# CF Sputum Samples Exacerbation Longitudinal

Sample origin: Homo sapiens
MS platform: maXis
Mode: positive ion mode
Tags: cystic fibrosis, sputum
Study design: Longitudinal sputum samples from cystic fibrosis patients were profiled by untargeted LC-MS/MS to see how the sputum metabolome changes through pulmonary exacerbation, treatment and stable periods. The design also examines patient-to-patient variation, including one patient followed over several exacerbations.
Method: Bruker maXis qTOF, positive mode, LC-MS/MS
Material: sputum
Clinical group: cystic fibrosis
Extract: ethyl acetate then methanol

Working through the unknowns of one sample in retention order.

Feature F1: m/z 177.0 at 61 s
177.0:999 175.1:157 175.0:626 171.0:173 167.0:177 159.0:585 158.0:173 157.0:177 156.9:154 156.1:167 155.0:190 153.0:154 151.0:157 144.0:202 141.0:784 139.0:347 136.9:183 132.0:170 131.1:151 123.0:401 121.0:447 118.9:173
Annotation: Reads as inorganic or metal-containing ion.

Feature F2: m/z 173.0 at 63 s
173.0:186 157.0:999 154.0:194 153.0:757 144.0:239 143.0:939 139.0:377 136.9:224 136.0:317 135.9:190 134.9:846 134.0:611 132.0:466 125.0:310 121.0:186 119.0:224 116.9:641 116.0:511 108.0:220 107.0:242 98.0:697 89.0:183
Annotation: Reads as inorganic or metal-containing ion.

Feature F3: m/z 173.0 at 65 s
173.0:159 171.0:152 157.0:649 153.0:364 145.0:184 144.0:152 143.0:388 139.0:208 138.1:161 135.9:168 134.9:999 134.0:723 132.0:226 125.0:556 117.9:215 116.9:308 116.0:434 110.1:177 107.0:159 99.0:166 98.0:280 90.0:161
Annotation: Reads as inorganic or metal-containing ion.

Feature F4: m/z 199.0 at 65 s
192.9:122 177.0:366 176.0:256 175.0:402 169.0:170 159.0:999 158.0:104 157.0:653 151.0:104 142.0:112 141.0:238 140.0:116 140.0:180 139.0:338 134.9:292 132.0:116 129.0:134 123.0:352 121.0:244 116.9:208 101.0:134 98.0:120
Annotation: Reads as inorganic or metal-containing ion.

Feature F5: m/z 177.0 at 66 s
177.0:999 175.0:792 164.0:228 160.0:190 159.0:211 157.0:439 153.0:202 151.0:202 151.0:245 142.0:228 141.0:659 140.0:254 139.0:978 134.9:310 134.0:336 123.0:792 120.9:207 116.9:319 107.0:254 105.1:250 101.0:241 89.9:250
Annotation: Reads as inorganic or metal-containing ion.

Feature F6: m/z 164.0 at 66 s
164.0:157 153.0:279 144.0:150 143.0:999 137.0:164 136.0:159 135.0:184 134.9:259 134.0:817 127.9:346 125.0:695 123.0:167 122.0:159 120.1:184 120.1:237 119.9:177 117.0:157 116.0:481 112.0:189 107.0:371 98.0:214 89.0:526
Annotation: Reads as inorganic or metal-containing ion.

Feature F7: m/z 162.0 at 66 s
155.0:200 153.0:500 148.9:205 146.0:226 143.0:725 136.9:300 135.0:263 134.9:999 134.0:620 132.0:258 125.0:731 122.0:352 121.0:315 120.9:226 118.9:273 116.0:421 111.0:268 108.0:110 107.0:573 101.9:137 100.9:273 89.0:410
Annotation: Reads as inorganic or metal-containing ion.

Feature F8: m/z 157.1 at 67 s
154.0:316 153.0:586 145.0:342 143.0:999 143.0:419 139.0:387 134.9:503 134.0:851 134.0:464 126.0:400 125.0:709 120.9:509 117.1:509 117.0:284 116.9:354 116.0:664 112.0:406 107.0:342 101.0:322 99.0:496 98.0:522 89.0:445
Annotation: Tentative composition C6H14NaO3+. The call may need more than this one scan.
